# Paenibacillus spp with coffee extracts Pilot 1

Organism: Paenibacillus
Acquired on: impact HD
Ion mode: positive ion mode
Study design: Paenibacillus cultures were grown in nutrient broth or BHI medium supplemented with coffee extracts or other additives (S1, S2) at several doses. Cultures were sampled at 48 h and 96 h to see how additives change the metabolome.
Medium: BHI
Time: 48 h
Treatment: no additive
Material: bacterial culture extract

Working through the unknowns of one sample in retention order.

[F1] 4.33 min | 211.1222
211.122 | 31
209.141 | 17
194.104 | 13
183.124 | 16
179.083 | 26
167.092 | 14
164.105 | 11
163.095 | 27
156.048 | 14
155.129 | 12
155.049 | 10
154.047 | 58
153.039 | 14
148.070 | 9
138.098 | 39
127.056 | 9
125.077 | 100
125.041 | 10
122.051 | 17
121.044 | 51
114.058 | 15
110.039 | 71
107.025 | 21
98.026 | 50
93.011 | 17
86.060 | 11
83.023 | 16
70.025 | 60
Formula: undetermined. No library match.

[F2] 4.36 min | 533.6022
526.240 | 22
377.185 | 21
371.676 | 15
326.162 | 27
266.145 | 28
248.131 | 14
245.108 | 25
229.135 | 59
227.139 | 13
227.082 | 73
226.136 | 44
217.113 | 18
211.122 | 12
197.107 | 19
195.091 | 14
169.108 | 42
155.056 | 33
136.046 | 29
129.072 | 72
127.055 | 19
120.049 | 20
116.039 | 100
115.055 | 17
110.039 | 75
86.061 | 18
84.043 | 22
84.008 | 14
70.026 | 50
By mass alone: 169.108 C7H13N4O+, 115.055 C9H7+, 84.008 C3H2NO2+. Formula: undetermined. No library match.

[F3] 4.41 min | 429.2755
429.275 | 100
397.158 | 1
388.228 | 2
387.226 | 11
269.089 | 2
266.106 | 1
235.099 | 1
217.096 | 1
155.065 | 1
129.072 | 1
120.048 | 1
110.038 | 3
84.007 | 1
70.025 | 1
Best ion formula, uncertain: C25H37N2O4+. Confidence 0.60.
Peaks: 84.007 = C3H2NO2+; 217.096 = C12H13N2O2+; 387.226 = C22H31N2O4+ (C3H6 lost); 429.275 = C25H37N2O4+ (precursor)

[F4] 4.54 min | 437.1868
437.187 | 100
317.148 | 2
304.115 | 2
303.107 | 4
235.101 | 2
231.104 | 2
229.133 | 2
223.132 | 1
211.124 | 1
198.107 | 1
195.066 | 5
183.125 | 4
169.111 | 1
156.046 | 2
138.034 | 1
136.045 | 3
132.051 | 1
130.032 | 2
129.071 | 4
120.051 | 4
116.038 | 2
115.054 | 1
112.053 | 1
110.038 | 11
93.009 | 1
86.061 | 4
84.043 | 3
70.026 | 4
By mass alone: 115.054 C9H7+. Formula: undetermined. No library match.

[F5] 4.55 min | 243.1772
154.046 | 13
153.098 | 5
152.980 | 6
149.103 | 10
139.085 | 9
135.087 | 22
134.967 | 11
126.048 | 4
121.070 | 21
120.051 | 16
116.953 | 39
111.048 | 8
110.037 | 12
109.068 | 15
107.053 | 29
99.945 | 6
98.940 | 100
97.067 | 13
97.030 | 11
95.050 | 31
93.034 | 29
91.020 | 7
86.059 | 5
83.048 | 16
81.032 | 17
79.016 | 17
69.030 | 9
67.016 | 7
Formula: undetermined. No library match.

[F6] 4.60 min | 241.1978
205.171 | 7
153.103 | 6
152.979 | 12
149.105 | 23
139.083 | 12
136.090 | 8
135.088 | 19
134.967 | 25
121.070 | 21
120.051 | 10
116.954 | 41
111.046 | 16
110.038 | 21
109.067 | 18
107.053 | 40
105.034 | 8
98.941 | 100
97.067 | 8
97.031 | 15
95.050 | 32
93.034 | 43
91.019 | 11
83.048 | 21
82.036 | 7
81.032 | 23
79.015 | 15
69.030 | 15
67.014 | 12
Formula: undetermined. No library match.

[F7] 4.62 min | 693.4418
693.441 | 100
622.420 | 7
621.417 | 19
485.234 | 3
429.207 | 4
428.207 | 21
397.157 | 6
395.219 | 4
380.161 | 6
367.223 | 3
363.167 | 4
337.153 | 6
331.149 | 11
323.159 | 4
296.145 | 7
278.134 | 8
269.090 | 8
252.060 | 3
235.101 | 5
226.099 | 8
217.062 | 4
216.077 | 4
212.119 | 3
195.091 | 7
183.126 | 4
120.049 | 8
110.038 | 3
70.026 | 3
Formula: undetermined. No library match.

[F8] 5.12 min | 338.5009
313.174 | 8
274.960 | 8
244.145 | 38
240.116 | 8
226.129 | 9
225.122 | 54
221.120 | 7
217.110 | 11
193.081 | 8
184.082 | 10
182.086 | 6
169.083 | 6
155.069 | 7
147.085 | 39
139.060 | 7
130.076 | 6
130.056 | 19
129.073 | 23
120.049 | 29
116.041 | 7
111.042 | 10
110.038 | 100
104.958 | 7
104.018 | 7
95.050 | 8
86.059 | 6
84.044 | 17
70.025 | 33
By mass alone: 95.050 C6H7O+, 84.044 C4H6NO+. Formula: undetermined. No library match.

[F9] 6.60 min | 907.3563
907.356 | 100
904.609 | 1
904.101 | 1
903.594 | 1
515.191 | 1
Best ion formula, uncertain: C42H60NaO20+. A better scan would help confirm this.

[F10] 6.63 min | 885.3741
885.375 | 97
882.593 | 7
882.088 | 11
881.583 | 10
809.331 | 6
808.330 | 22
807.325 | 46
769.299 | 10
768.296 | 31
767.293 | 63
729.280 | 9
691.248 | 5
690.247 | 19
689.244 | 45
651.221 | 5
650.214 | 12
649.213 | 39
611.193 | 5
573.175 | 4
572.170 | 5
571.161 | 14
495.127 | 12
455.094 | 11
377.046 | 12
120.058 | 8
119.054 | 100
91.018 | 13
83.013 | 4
Best ion formula, uncertain: C42H61O20+. This ion alone may not settle the call.

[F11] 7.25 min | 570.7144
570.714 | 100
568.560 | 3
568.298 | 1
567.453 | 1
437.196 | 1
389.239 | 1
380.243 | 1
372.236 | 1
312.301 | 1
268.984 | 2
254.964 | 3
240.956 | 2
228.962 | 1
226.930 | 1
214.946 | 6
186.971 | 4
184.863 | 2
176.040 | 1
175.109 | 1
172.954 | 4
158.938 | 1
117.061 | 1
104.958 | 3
Reads as inorganic or metal-containing ion. A better scan would help confirm this. Confidence 0.78.

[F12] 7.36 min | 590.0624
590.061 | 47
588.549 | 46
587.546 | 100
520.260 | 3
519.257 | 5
Reads as inorganic or metal-containing ion. Confidence 0.80.

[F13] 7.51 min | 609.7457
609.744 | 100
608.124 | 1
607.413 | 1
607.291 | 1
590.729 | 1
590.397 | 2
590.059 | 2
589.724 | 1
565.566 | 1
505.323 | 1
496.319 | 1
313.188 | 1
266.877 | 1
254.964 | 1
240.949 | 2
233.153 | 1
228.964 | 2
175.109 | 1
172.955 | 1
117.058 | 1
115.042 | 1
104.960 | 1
Reads as inorganic or metal-containing ion. A better scan would help confirm this. Confidence 0.78.

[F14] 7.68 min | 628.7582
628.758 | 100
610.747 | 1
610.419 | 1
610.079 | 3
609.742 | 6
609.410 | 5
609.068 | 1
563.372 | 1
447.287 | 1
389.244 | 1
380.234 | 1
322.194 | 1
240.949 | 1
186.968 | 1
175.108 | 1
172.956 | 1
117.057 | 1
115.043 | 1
Reads as inorganic or metal-containing ion. A better scan would help confirm this. Confidence 0.78.

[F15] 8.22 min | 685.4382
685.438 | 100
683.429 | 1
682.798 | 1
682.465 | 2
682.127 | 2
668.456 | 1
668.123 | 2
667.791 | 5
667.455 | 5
Ion formula C42H63NaO4P+; adduct and structure open. This ion alone may not settle the call.

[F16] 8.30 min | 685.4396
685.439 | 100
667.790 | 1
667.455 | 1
Best ion formula, uncertain: C42H63NaO4P+. This ion alone may not settle the call.

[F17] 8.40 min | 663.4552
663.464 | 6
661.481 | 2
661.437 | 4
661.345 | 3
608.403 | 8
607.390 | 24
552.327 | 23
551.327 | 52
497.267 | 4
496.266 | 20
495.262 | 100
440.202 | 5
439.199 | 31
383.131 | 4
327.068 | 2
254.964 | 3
Best ion formula, uncertain: C42H64O4P+. This spectrum alone may not be enough to confirm it.

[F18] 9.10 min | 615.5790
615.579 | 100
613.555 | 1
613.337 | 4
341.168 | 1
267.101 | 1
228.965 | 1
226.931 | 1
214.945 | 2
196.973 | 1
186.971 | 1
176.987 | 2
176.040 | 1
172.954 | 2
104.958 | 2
Reads as inorganic or metal-containing ion. A better scan would help confirm this. Confidence 0.78.

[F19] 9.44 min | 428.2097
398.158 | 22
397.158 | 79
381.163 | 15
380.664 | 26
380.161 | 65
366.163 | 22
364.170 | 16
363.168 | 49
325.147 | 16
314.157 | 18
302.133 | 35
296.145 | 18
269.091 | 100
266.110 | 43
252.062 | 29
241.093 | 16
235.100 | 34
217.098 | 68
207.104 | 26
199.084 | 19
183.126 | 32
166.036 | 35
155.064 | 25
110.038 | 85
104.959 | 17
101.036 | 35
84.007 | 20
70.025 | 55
Likely calcium adduct ion: CaC17H39NO6Cl+. Confidence 0.59.
